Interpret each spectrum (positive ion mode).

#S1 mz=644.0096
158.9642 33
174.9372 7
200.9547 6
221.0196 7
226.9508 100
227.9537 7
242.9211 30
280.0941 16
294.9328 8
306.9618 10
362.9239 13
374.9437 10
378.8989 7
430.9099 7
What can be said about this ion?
Reads as inorganic or metal-containing ion. Estimated probability 0.80. It comes off at 0.2 min.

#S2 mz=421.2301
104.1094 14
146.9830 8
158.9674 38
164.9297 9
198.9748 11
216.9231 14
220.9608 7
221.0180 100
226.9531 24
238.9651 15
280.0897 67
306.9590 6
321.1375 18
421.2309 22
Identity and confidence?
Ion formula C18H39NaO7P+; adduct and structure open. A better scan would help confirm this. It comes off at 0.2 min.

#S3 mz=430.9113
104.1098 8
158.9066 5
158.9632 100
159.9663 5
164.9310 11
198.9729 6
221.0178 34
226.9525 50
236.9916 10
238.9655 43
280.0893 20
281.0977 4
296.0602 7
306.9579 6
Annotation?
Likely salt cluster ion: C6O6F9Na4+. A better scan would help confirm this. Estimated probability 0.93. It comes off at 0.2 min.

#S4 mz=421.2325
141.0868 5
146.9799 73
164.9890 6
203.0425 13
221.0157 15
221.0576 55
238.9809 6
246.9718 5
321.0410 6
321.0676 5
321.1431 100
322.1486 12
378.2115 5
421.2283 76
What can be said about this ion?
[M+Na]+ of C18H39O7P; best candidate, uncertain: Tri(butoxyethyl)phosphate, CCCCOCCOP(=O)(OCCOCCCC)OCCOCCCC. Estimated probability 0.64. It comes off at 0.6 min.
Annotated peaks: 203.0425: C6H13NaO4P+ | 321.1431: C12H27NaO6P+ (loss of C6H12O) | 421.2283: C18H39NaO7P+ precursor
Ranked candidates for C18H39O7P [M+Na]+: Tri(butoxyethyl)phosphate, CCCCOCCOP(=O)(OCCOCCCC)OCCOCCCC, p=0.64 | tris[2-(2-methylpropoxy)ethyl] phosphate, CC(C)COCCOP(=O)(OCCOCC(C)C)OCCOCC(C)C, p=0.16 | something else, p=0.20

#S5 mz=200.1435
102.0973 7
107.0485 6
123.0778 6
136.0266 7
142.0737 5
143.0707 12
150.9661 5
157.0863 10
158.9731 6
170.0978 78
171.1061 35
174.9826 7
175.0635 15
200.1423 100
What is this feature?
Ion formula C14H18N+; adduct and structure open. A better scan would help confirm this. It comes off at 3.4 min.

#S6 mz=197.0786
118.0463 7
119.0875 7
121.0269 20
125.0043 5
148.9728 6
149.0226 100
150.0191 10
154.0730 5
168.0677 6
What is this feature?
Ion formula probably C10H13O4+. Possibly formed in the source. Estimated probability 0.52. It comes off at 3.6 min.
Annotated peaks: 121.0269: C7H5O2+ (loss of C3H8O2) | 149.0226: C8H5O3+ (loss of C2H8O)

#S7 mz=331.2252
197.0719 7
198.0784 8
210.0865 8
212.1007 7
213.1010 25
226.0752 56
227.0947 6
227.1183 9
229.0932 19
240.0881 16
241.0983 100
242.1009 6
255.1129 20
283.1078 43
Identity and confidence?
Reads as metal adduct ion. Estimated probability 0.57. It comes off at 3.7 min.

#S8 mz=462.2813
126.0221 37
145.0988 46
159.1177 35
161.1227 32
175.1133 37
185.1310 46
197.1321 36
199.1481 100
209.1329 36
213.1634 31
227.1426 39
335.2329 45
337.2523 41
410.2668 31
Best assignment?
Ion formula probably C26H40NO6+. Another ion of the same compound would help confirm this. Estimated probability 0.59. It comes off at 3.9 min.
Annotated peaks: 159.1177: C12H15+ | 185.1310: C14H17+ | 197.1321: C15H17+ | 199.1481: C15H19+ | 209.1329: C16H17+ | 213.1634: C16H21+ | 227.1426: C16H19O+ | 337.2523: C24H33O+ (loss of C2H7NO5)

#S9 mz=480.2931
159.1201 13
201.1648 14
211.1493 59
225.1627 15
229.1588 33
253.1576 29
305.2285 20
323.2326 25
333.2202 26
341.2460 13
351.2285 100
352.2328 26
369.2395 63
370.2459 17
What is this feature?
Ion formula probably C26H42NO7+. Estimated probability 0.69. It comes off at 3.9 min.
Annotated peaks: 201.1648: C15H21+ | 211.1493: C16H19+ | 225.1627: C17H21+ | 229.1588: C16H21O+ | 253.1576: C18H21O+ | 305.2285: C23H29+ (loss of C3H13NO7) | 333.2202: C24H29O+ (loss of C2H13NO6) | 341.2460: C23H33O2+ (loss of C3H9NO5) | 351.2285: C24H31O2+ (loss of C2H11NO5) | 369.2395: C24H33O3+ (loss of C2H9NO4)

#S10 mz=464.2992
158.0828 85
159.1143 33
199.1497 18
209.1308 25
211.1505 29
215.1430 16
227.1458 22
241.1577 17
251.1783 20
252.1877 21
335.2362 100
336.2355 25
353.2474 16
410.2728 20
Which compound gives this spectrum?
C26H42NO6+; most likely C26H41NO6 as [M+H]+. No structure assigned. Likely class: Steroids and steroid derivatives. Estimated probability 0.81. It comes off at 3.9 min.
Annotated peaks: 209.1308: C16H17+ | 215.1430: C15H19O+ | 241.1577: C17H21O+ | 251.1783: C19H23+ | 335.2362: C24H31O+ (loss of C2H11NO5) | 336.2355: C16H34NO6+ (loss of C10H8) | 353.2474: C24H33O2+ (loss of C2H9NO4)
Ranked candidates for C26H41NO6 [M+H]+: 7-oxo-glycodeoxycholate, CC(CCC(=O)NCC(=O)O)C1CCC2C3C(=O)CC4CC(O)CCC4(C)C3CC(O)C12C, p=0.24 | CC(CCC(=O)NCC(=O)O)C1CCC2C3C(O)CC4CC(=O)CCC4(C)C3CC(O)C12C (in silico), p=0.09 | something else, p=0.67

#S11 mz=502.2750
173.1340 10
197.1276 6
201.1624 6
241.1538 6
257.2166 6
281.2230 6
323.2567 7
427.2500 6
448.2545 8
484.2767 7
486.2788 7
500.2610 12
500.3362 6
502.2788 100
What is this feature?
Ion formula probably C26H41NNaO7+. Another ion of the same compound would help confirm this. It comes off at 3.9 min.

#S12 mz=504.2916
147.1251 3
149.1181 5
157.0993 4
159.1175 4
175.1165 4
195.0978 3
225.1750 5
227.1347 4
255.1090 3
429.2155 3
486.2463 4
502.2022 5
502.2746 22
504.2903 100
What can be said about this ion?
Ion formula probably C26H43NNaO7+. A better scan would help confirm this. It comes off at 4.0 min.

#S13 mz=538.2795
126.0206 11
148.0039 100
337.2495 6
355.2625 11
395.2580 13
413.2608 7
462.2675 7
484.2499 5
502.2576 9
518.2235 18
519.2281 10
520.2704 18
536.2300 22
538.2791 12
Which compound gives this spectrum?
C26H45NNaO7S+; most likely C26H45NO7S as [M+Na]+. No structure assigned. Estimated probability 0.98. It comes off at 4.1 min.
Annotated peaks: 126.0206: C2H8NO3S+ | 520.2704: C26H43NNaO6S+ (loss of H2O) | 538.2791: C26H45NNaO7S+ precursor
Ranked candidates for C26H45NO7S [M+Na]+: taurohyocholic acid, CC(CCC(=O)NCCS(=O)(=O)O)C1CCC2C3C(O)C(O)C4CC(O)CCC4(C)C3CCC12C, p=0.30 | CC(CCC(=O)NCCS(=O)(=O)O)C1CCC2C3C(O)CC4CC(O)CCC4(C)C3C(O)CC12C, p=0.04 | CC(CCC(=O)NCCS(=O)(=O)O)C1CCC2C3CC(O)C4CC(O)CCC4(C)C3CC(O)C12C, p=0.04 | something else, p=0.62

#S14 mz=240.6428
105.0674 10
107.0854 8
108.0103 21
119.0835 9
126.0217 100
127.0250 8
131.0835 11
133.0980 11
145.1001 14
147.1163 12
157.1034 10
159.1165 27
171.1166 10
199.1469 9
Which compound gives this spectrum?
No formula scored well. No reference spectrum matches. It comes off at 4.1 min.

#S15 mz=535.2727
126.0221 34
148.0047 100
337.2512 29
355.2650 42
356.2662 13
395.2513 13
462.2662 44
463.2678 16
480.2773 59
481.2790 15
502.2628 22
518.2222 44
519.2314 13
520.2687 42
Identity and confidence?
Ion formula probably C27H44NaO7S+. Another ion of the same compound would help confirm this. It comes off at 4.1 min.

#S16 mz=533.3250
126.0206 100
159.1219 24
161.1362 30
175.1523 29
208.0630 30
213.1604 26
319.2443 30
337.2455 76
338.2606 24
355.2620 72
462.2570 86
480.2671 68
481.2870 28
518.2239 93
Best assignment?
C26H49N2O7S+; most likely C26H45NO7S as [M+NH4]+. No structure assigned. Estimated probability 0.91. It comes off at 4.2 min.
Annotated peaks: 161.1362: C9H21S+ | 175.1523: C10H23S+ | 208.0630: C7H14NO4S+ | 213.1604: C11H21N2O2+ | 355.2620: C24H35O2+ (loss of C2H14N2O5S)
Ranked candidates for C26H45NO7S [M+NH4]+: taurohyocholic acid, CC(CCC(=O)NCCS(=O)(=O)O)C1CCC2C3C(O)C(O)C4CC(O)CCC4(C)C3CCC12C, p=0.30 | CC(CCC(=O)NCCS(=O)(=O)O)C1CCC2C3(O)CCC4CC(O)CCC4(C)C3CC(O)C12C, p=0.15 | CC(CCC(=O)NCCS(=O)(=O)O)C1CCC2C3C(O)CC4CC(O)CCC4(C)C3(O)CCC12C, p=0.03 | something else, p=0.52

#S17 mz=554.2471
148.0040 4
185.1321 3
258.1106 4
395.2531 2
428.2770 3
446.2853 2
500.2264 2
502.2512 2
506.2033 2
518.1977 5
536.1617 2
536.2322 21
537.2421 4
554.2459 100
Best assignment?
Ion formula probably C29H36N3O8+. A better scan would help confirm this. It comes off at 4.3 min.

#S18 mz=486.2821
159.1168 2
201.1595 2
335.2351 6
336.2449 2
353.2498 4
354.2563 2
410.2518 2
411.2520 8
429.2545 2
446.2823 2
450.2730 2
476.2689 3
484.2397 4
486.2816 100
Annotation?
Ion formula probably C26H41NNaO6+. A better scan would help confirm this. Estimated probability 0.72. It comes off at 4.3 min.
Annotated peaks: 159.1168: C12H15+ | 353.2498: C24H33O2+ (loss of C2H8NNaO4) | 486.2816: C26H41NNaO6+ precursor

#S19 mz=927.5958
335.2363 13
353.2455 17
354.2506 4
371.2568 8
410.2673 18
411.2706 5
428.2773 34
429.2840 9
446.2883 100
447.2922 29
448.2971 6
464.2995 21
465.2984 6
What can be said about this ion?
Ion formula probably C52H83N2O12+. Likely class: Steroids and steroid derivatives. Estimated probability 0.86. It comes off at 4.3 min.
Annotated peaks: 335.2363: C24H31O+ | 371.2568: C24H35O3+ | 410.2673: C26H36NO3+ | 428.2773: C26H38NO4+ | 429.2840: C23H41O7+ | 446.2883: C26H40NO5+ | 464.2995: C26H42NO6+

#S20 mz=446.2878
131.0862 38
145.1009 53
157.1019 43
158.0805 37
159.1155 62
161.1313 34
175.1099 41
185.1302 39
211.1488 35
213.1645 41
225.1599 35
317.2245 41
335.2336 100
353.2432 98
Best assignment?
Ion formula C26H40NO5+; adduct and structure open. Estimated probability 0.99. It comes off at 4.4 min.
Annotated peaks: 131.0862: C10H11+ | 145.1009: C11H13+ | 157.1019: C12H13+ | 158.0805: C7H12NO3+ | 159.1155: C12H15+ | 161.1313: C12H17+ | 211.1488: C16H19+ | 213.1645: C16H21+ | 317.2245: C24H29+ (loss of C2H11NO5)
Ranked candidates for C26H39NO5 [M+H]+: CC(CCC(=O)NCC(=O)O)C1CCC2C3C(=O)C=C4CC(O)CCC4(C)C3CCC12C, p=0.14 | something else, p=0.86

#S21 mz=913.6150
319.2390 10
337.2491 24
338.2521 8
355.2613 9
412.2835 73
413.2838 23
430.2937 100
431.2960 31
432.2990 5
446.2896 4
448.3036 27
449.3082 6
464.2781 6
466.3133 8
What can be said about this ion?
[M+H]+ of C52H84N2O11; best candidate, uncertain: CC(CCC(=O)NCC(=O)OC1CCC2(C)C(C1)CC(O)C1C2CC(O)C2(C)C(C(C)CCC(=O)NCC(=O)O)CCC12)C1CCC2C3C(O)CC4CC(O)CCC4(C)C3CC(O)C12C. Estimated probability 0.51. It comes off at 4.5 min.
Annotated peaks: 337.2491: C19H33N2O3+ | 412.2835: C26H38NO3+ | 430.2937: C26H40NO4+ | 446.2896: C26H40NO5+ | 448.3036: C26H42NO5+ | 464.2781: C29H38NO4+
Ranked candidates for C52H84N2O11 [M+H]+: CC(CCC(=O)NCC(=O)OC1CCC2(C)C(C1)CC(O)C1C2CC(O)C2(C)C(C(C)CCC(=O)NCC(=O)O)CCC12)C1CCC2C3C(O)CC4CC(O)CCC4(C)C3CC(O)C12C, p=0.51 | something else, p=0.49

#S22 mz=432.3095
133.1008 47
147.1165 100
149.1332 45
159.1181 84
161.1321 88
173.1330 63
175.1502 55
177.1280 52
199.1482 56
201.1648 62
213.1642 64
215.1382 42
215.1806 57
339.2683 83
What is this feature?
C26H42NO4+; most likely C26H43NO5 as [M+H-H2O]+. No structure assigned. Estimated probability 0.84. It comes off at 4.6 min.
Annotated peaks: 133.1008: C10H13+ | 147.1165: C11H15+ | 149.1332: C11H17+ | 161.1321: C12H17+ | 173.1330: C13H17+ | 177.1280: C12H17O+ | 199.1482: C15H19+ | 201.1648: C15H21+ | 213.1642: C16H21+ | 215.1806: C16H23+ | 339.2683: C24H35O+ (loss of C2H7NO3)
Ranked candidates: CC(CCC(=O)NCC(=O)O)C1CCC2C3CC=C4CC(O)CCC4(C)C3CCC12C as [M+H]+, p=0.09 | Glycohyodeoxycholic acid, CC(CCC(=O)NCC(=O)O)C1CCC2C3CC(O)C4CC(O)CCC4(C)C3CCC12C as [M+H-H2O]+, p=0.05 | something else, p=0.86

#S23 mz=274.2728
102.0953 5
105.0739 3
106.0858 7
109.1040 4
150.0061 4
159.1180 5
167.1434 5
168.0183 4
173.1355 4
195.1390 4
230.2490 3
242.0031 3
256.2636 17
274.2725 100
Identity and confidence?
Ion formula C16H36NO2+; adduct and structure open. It comes off at 4.8 min.

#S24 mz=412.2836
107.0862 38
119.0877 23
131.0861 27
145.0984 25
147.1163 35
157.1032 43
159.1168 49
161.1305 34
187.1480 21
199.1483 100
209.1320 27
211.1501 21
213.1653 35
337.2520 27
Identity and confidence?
Ion formula probably C26H38NO3+. It comes off at 5.0 min.

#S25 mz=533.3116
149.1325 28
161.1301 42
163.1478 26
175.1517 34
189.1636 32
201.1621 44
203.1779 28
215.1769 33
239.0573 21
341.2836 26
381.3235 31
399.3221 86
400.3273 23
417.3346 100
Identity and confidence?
C27H49O8S+; most likely C27H48O8S as [M+H]+. No structure assigned. It comes off at 5.0 min.

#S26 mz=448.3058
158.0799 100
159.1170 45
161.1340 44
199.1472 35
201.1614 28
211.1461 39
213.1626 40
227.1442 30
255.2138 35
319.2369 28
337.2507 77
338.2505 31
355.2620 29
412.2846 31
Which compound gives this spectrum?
Ion formula C26H42NO5+; adduct and structure open. A better scan would help confirm this. Estimated probability 0.93. It comes off at 5.0 min.
Annotated peaks: 158.0799: C7H12NO3+ | 159.1170: C12H15+ | 199.1472: C15H19+ | 211.1461: C16H19+ | 213.1626: C16H21+ | 227.1442: C16H19O+ | 337.2507: C24H33O+ (loss of C2H9NO4) | 355.2620: C24H35O2+ (loss of C2H7NO3) | 412.2846: C26H38NO3+ (loss of 2 H2O)

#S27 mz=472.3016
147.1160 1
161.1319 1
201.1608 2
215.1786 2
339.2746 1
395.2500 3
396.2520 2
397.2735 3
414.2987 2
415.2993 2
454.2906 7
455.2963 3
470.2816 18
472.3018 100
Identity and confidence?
Ion formula C26H43NNaO5+; adduct and structure open. It comes off at 5.1 min.

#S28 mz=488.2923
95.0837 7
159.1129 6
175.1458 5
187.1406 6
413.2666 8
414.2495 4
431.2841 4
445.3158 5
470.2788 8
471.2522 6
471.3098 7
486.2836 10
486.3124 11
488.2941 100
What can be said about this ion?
Ion formula probably C26H43NNaO6+. A better scan would help confirm this. It comes off at 5.2 min.

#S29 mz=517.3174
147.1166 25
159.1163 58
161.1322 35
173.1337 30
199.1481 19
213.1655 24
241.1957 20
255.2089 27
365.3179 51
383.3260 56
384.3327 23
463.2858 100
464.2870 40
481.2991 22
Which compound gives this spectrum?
C27H49O7S+; most likely C27H48O7S as [M+H]+. No structure assigned. Likely class: Steroids and steroid derivatives. Estimated probability 0.87. It comes off at 5.2 min.
Annotated peaks: 147.1166: C11H15+ | 159.1163: C12H15+ | 161.1322: C12H17+ | 173.1337: C13H17+ | 199.1481: C15H19+ | 213.1655: C13H25S+ | 241.1957: C18H25+ | 255.2089: C19H27+ | 463.2858: C27H43O4S+ (loss of 3 H2O) | 481.2991: C27H45O5S+ (loss of 2 H2O)
Ranked candidates for C27H48O7S [M+H]+: CC(CCCC(C)C1CCC2C3C(O)CC4CC(O)CCC4(C)C3CC(O)C12C)COS(=O)(=O)O (in silico), p=0.13 | something else, p=0.87

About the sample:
Source given for the study: animalia
MS platform: maXis
Preparation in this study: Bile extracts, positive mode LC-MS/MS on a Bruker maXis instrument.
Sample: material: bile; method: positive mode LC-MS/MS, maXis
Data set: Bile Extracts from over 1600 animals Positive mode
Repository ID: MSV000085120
